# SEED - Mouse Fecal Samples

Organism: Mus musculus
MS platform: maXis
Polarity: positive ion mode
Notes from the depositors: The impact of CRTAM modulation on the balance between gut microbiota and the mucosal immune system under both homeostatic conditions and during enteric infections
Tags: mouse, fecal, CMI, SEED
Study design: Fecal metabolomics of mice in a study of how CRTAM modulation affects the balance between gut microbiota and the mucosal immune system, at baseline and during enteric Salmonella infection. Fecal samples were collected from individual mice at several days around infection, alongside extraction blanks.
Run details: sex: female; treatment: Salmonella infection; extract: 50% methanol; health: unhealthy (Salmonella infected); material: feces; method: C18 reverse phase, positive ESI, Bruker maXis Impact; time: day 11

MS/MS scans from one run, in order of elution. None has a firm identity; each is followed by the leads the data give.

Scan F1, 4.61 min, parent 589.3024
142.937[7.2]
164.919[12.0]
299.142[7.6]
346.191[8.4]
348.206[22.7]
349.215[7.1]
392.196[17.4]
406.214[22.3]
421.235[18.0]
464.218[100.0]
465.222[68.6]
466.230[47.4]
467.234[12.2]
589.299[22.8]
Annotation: Likely formula C33H40N4O6 ([M+H]+, ion C33H41N4O6+). Likely class: Tetrapyrroles and derivatives.
Chance of each structure for C33H40N4O6 [M+H]+: CC=C1C(=CC2=NC(=Cc3[nH]c(CC4NC(=O)C(CC)=C4C)c(C)c3CCC(=O)O)C(CCC(=O)O)=C2C)NC(=O)C1C (in silico): 0.13; not listed: 0.87
Assigned peaks: m/z 589.299 C33H41N4O6+ (precursor); m/z 466.230 C26H32N3O5+; m/z 465.222 C28H33O6+; m/z 406.214 C29H28NO+; m/z 349.215 C24H29O2+; m/z 299.142 C22H19O+

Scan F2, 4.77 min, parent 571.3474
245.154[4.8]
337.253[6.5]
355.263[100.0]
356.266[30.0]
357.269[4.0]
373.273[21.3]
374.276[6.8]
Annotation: Composition C30H51O10+; not identified further. Much of the strong signal is not assigned to this ion.

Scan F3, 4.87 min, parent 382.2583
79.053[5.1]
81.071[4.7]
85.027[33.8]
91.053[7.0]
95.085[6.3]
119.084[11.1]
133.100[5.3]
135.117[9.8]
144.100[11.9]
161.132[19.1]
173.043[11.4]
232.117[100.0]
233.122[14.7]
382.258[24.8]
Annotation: Likely formula C21H35NO5 ([M+H]+, ion C21H36NO5+). Likely class: Fatty Acyls.
Assigned peaks: m/z 382.258 C21H36NO5+ (precursor); m/z 232.117 C10H18NO5+; m/z 173.043 C7H9O5+; m/z 161.132 C12H17+; m/z 144.100 C7H14NO2+; m/z 135.117 C10H15+; m/z 133.100 C10H13+; m/z 95.085 C7H11+; m/z 91.053 C7H7+; m/z 85.027 C4H5O2+; m/z 79.053 C6H7+

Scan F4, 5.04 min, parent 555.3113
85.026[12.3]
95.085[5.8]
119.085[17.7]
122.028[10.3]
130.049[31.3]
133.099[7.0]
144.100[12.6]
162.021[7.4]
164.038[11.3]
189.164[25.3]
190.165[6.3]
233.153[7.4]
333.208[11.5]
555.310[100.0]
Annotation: Fragments with one fitting formula: 130.049 C5H8NO3+, 119.085 C9H11+, 95.085 C7H11+.

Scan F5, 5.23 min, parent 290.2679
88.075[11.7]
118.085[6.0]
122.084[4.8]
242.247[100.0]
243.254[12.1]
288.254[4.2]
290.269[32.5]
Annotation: Likely formula C16H35NO3 ([M+H]+, ion C16H36NO3+).
Chance of each structure for C16H35NO3 [M+H]+: N,N-bis(2-hydroxyethyl)dodecan-1-amine oxide, CCCCCCCCCCCC[N+]([O-])(CCO)CCO: 0.46; not listed: 0.54
Assigned peaks: m/z 290.269 C16H36NO3+ (precursor); m/z 242.247 C15H32NO+ (loss of CH4O2); m/z 118.085 C5H12NO2+; m/z 88.075 C4H10NO+

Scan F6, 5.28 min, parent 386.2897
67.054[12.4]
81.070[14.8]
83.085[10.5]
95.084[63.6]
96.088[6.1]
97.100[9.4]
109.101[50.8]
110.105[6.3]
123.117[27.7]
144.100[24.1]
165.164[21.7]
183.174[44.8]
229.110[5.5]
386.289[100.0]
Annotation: Likely formula C21H39NO5 ([M+H]+, ion C21H40NO5+).
Assigned peaks: m/z 386.289 C21H40NO5+ (precursor); m/z 183.174 C12H23O+; m/z 144.100 C7H14NO2+; m/z 123.117 C9H15+; m/z 109.101 C8H13+; m/z 97.100 C7H13+; m/z 95.084 C7H11+; m/z 83.085 C6H11+; m/z 81.070 C6H9+; m/z 67.054 C5H7+

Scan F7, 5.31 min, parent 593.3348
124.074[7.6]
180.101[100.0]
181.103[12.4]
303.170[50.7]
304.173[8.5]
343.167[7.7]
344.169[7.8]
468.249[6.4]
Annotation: [M+H]+ of C33H44N4O6; best candidate, uncertain: Urobilinogen, CCC1=C(C)C(Cc2[nH]c(Cc3[nH]c(CC4NC(=O)C(C)=C4CC)c(C)c3CCC(=O)O)c(CCC(=O)O)c2C)NC1=O.
Chance of each structure for C33H44N4O6 [M+H]+: Urobilinogen, CCC1=C(C)C(Cc2[nH]c(Cc3[nH]c(CC4NC(=O)C(C)=C4CC)c(C)c3CCC(=O)O)c(CCC(=O)O)c2C)NC1=O: 0.65; CCC1=C(C)C(Cc2[nH]c(Cc3[nH]c(CC4NC(=O)C(CC)=C4C)c(C)c3CCC(=O)O)c(CCC(=O)O)c2C)NC1=O: 0.06; not listed: 0.29
Assigned peaks: m/z 343.167 C24H23O2+; m/z 303.170 C17H23N2O3+; m/z 180.101 C10H14NO2+; m/z 124.074 C7H10NO+

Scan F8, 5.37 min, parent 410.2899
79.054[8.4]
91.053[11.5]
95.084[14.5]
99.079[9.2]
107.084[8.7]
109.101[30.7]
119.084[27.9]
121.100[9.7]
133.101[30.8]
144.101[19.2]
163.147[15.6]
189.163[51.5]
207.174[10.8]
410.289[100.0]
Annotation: Likely formula C23H39NO5 ([M+H]+, ion C23H40NO5+).
Assigned peaks: m/z 410.289 C23H40NO5+ (precursor); m/z 207.174 C14H23O+; m/z 189.163 C14H21+; m/z 163.147 C12H19+; m/z 144.101 C7H14NO2+; m/z 133.101 C10H13+; m/z 121.100 C9H13+; m/z 119.084 C9H11+; m/z 109.101 C8H13+; m/z 107.084 C8H11+; m/z 99.079 C6H11O+; m/z 95.084 C7H11+; m/z 91.053 C7H7+; m/z 79.054 C6H7+

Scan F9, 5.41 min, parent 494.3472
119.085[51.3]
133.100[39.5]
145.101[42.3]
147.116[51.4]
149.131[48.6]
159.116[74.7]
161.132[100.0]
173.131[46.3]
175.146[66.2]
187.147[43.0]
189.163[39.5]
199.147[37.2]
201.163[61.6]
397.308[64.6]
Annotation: Ion formula probably C28H48NO6+.
Assigned peaks: m/z 397.308 C27H41O2+ (loss of CH7NO4); m/z 201.163 C15H21+; m/z 199.147 C15H19+; m/z 189.163 C14H21+; m/z 187.147 C14H19+; m/z 175.146 C13H19+; m/z 173.131 C13H17+; m/z 161.132 C12H17+; m/z 159.116 C12H15+; m/z 149.131 C11H17+; m/z 147.116 C11H15+; m/z 145.101 C11H13+; m/z 133.100 C10H13+; m/z 119.085 C9H11+

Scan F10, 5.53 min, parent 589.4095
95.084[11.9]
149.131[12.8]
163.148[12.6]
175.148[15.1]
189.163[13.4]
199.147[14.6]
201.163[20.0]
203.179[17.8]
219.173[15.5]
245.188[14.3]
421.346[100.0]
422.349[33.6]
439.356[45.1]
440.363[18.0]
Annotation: Likely formula C35H56O7 ([M+H]+, ion C35H57O7+).
Assigned peaks: m/z 440.363 C30H48O2+•; m/z 439.356 C30H47O2+; m/z 421.346 C30H45O+; m/z 245.188 C17H25O+; m/z 219.173 C15H23O+; m/z 203.179 C15H23+; m/z 201.163 C15H21+; m/z 199.147 C15H19+; m/z 189.163 C14H21+; m/z 175.148 C13H19+; m/z 163.148 C12H19+; m/z 149.131 C11H17+; m/z 95.084 C7H11+

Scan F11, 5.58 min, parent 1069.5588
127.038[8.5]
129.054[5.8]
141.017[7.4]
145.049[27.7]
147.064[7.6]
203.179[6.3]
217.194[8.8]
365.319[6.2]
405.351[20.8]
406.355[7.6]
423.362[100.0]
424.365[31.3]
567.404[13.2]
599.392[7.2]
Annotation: [M+H]+ of C54H84O21; probably Soyasaponin bg, CC1=C(O)C(=O)CC(OC2CC(C)(C)CC3C4=CCC5C6(C)CCC(OC7OC(C(=O)O)C(O)C(O)C7OC7OC(CO)C(O)C(O)C7OC7OC(C)C(O)C(O)C7O)C(C)(CO)C6CCC5(C)C4(C)CCC23C)O1 or a near isomer.
Chance of each structure for C54H84O21 [M+H]+: Soyasaponin bg, CC1=C(O)C(=O)CC(OC2CC(C)(C)CC3C4=CCC5C6(C)CCC(OC7OC(C(=O)O)C(O)C(O)C7OC7OC(CO)C(O)C(O)C7OC7OC(C)C(O)C(O)C7O)C(C)(CO)C6CCC5(C)C4(C)CCC23C)O1: 0.72; not listed: 0.28
Assigned peaks: m/z 423.362 C30H47O+; m/z 405.351 C30H45+; m/z 365.319 C27H41+; m/z 217.194 C16H25+; m/z 203.179 C15H23+; m/z 147.064 C6H11O4+; m/z 145.049 C6H9O4+; m/z 141.017 C6H5O4+; m/z 129.054 C6H9O3+; m/z 127.038 C6H7O3+

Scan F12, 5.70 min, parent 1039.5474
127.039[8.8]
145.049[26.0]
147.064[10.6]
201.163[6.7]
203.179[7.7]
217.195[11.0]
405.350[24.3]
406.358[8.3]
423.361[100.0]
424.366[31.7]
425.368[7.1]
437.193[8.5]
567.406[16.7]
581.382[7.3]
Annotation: [M+H]+ of C53H82O20; probably 3-Rha(1-2)Ara(1-2)GluA-22-DDMP Soyasaponenol B (NMR), CC1=C(O)C(=O)CC(OC2CC(C)(C)CC3C4=CCC5C6(C)CCC(OC7OC(C(=O)O)C(O)C(O)C7OC7OCC(O)C(O)C7OC7OC(C)C(O)C(O)C7O)C(C)(CO)C6CCC5(C)C4(C)CCC23C)O1 or a near isomer.
Chance of each structure for C53H82O20 [M+H]+: 3-Rha(1-2)Ara(1-2)GluA-22-DDMP Soyasaponenol B (NMR), CC1=C(O)C(=O)CC(OC2CC(C)(C)CC3C4=CCC5C6(C)CCC(OC7OC(C(=O)O)C(O)C(O)C7OC7OCC(O)C(O)C7OC7OC(C)C(O)C(O)C7O)C(C)(CO)C6CCC5(C)C4(C)CCC23C)O1: 0.79; not listed: 0.21
Assigned peaks: m/z 437.193 C26H29O6+; m/z 423.361 C30H47O+; m/z 405.350 C30H45+; m/z 217.195 C16H25+; m/z 203.179 C15H23+; m/z 201.163 C15H21+; m/z 147.064 C6H11O4+; m/z 145.049 C6H9O4+; m/z 127.039 C6H7O3+

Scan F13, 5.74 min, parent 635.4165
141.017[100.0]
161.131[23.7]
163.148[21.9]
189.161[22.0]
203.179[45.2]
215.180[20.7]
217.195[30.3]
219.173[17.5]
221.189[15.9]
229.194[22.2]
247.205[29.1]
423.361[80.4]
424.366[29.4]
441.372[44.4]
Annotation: Likely formula C36H58O9 ([M+H]+, ion C36H59O9+).
Chance of each structure for C36H58O9 [M+H]+: soyasapogenol B 3-O-beta-glucuronide, CC1(C)CC(O)C2(C)CCC3(C)C(=CCC4C5(C)CCC(OC6OC(C(=O)O)C(O)C(O)C6O)C(C)(CO)C5CCC43C)C2C1: 0.17; not listed: 0.83
Assigned peaks: m/z 441.372 C30H49O2+; m/z 423.361 C30H47O+; m/z 247.205 C17H27O+; m/z 229.194 C17H25+; m/z 221.189 C15H25O+; m/z 219.173 C15H23O+; m/z 217.195 C16H25+; m/z 203.179 C15H23+; m/z 163.148 C12H19+; m/z 161.131 C12H17+; m/z 141.017 C6H5O4+

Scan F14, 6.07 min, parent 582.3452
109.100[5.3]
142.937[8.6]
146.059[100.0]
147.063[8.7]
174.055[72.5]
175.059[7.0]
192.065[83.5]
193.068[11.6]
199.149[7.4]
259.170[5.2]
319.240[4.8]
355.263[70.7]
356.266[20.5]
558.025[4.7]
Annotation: Likely formula C34H47NO7 ([M+H]+, ion C34H48NO7+). This scan alone may not settle the call.
Chance of each structure for C34H47NO7 [M+H]+: CC(CCC(=O)O)C1CCC2C3C(O)CC4CC(OC(=O)CC5C(=O)Nc6ccccc65)CCC4(C)C3CC(O)C12C (in silico): 0.13; not listed: 0.87
Assigned peaks: m/z 355.263 C24H35O2+; m/z 319.240 C24H31+; m/z 192.065 C10H10NO3+; m/z 174.055 C10H8NO2+; m/z 146.059 C9H8NO+; m/z 109.100 C8H13+

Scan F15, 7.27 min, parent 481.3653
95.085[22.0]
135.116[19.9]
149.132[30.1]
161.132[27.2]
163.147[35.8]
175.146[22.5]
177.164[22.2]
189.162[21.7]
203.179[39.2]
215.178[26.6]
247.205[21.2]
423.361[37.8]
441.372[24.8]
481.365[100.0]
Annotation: Likely formula C30H50O3 ([M+Na]+, ion C30H50NaO3+).
Assigned peaks: m/z 481.365 C30H50NaO3+ (precursor); m/z 441.372 C30H49O2+ (loss of HNaO); m/z 423.361 C30H47O+ (loss of H3NaO2); m/z 247.205 C17H27O+; m/z 215.178 C16H23+; m/z 203.179 C15H23+; m/z 189.162 C14H21+; m/z 177.164 C13H21+; m/z 175.146 C13H19+; m/z 163.147 C12H19+; m/z 161.132 C12H17+; m/z 149.132 C11H17+; m/z 135.116 C10H15+; m/z 95.085 C7H11+

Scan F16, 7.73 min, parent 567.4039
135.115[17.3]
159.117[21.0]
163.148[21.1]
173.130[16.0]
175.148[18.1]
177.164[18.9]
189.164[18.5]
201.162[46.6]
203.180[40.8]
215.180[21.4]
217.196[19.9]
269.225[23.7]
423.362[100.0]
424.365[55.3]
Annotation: Ion formula probably C36H55O5+.
Chance of each structure for C36H56O6 [M+H-H2O]+: CC1=C(O)C(=O)CC(OC2CC(C)(C)CC3C4=CCC5C6(C)CCC(O)C(C)(CO)C6CCC5(C)C4(C)CCC23C)O1: 0.14; not listed: 0.86
Assigned peaks: m/z 424.365 C30H48O+•; m/z 423.362 C30H47O+; m/z 269.225 C20H29+; m/z 201.162 C15H21+; m/z 175.148 C13H19+; m/z 173.130 C13H17+; m/z 163.148 C12H19+; m/z 159.117 C12H15+; m/z 135.115 C10H15+

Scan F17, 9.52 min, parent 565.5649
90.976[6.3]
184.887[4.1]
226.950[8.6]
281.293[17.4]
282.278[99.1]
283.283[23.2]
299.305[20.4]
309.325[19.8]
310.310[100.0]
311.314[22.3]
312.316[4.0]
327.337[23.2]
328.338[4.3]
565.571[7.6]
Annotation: [M+H]+ of C36H72N2O2; probably N-[2-(hexadecanoylamino)ethyl]octadecanamide, CCCCCCCCCCCCCCCCCC(=O)NCCNC(=O)CCCCCCCCCCCCCCC or a near isomer.
Chance of each structure for C36H72N2O2 [M+H]+: N-[2-(hexadecanoylamino)ethyl]octadecanamide, CCCCCCCCCCCCCCCCCC(=O)NCCNC(=O)CCCCCCCCCCCCCCC: 0.73; not listed: 0.27
Assigned peaks: m/z 327.337 C20H43N2O+; m/z 310.310 C20H40NO+; m/z 309.325 C20H41N2+; m/z 299.305 C18H39N2O+; m/z 282.278 C18H36NO+; m/z 281.293 C18H37N2+

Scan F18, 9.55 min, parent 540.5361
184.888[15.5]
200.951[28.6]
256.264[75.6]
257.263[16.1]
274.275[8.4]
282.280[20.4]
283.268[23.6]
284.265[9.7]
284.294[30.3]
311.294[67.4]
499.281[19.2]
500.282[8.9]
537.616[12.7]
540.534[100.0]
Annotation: Ion formula probably C34H70NO3+. This scan alone may not settle the call.

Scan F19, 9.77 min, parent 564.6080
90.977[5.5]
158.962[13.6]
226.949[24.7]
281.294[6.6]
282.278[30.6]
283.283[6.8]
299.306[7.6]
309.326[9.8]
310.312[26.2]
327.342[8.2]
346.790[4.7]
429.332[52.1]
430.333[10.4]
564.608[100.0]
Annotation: Reads as inorganic or metal-containing ion. This scan alone may not settle the call.

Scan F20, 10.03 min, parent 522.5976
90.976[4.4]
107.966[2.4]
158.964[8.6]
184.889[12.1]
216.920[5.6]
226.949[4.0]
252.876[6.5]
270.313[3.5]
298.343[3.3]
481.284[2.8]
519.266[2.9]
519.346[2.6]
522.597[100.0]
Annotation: Reads as inorganic or metal-containing ion.

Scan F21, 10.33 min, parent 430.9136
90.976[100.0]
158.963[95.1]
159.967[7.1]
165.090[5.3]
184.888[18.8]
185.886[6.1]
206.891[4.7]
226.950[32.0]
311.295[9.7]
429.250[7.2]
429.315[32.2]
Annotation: Probably not a sample metabolite as such: salt cluster ion, C6H6O12Na7+.

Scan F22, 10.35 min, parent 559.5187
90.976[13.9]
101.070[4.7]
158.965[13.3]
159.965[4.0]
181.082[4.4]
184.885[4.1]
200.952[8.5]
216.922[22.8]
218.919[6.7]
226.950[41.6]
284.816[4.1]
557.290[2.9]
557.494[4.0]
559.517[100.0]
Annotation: Reads as inorganic or metal-containing ion.

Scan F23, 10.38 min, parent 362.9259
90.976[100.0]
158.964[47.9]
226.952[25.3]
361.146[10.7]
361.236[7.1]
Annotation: Reads as inorganic or metal-containing ion.

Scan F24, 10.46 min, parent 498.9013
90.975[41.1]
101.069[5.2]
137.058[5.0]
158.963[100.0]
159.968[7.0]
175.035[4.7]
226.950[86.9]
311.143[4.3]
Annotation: Probably not a sample metabolite as such: salt cluster ion, C7H3O10F6Na6+.

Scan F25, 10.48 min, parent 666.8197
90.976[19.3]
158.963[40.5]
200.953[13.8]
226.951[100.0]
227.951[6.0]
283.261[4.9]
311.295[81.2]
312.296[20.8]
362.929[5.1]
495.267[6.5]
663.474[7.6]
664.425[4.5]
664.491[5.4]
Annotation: Reads as inorganic or metal-containing ion.

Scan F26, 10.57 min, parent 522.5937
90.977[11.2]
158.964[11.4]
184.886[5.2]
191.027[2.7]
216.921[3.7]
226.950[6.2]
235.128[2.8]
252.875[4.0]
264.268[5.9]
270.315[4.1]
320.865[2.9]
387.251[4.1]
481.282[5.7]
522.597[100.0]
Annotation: Reads as inorganic or metal-containing ion.

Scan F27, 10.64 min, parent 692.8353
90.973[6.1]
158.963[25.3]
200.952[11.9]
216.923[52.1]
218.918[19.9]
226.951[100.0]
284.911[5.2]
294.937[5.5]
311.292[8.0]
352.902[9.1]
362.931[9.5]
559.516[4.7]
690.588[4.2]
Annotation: Reads as inorganic or metal-containing ion.

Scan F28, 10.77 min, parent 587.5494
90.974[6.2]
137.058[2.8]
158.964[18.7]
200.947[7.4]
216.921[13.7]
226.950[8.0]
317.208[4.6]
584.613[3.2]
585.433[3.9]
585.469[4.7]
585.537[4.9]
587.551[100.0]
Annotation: Reads as inorganic or metal-containing ion.

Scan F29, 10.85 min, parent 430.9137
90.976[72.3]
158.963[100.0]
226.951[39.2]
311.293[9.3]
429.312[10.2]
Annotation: Probably not a sample metabolite as such: salt cluster ion, C6H6O12Na7+.
